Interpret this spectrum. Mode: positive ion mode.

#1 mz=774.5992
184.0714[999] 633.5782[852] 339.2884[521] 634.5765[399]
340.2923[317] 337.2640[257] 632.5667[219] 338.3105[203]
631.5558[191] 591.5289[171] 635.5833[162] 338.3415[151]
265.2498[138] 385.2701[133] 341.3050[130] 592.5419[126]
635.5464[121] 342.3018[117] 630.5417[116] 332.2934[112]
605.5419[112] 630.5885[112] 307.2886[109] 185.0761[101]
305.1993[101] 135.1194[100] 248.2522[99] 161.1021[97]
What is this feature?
Precursor loses C2H8NO4P to 633.5782. Fragment formulas: 634.5765 C40H76NO4+, 633.5782 C41H77O4+, 339.2884 C21H39O3+, 338.3415 C22H44NO+, 265.2498 C18H33O+, 184.0714 C5H15NO4P+. Tentative composition C43H85NO8P+. Likely class: Glycerophospholipids. Confidence 0.78. RT 7.0 min.

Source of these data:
Instrument: maXis
Study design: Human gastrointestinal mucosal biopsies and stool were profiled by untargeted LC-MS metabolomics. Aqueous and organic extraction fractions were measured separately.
Sample: method: aqueous extract, maXis; run type: blank
Data set: Human dataset
Tags: Human, Gastrointestinal tract
Accession: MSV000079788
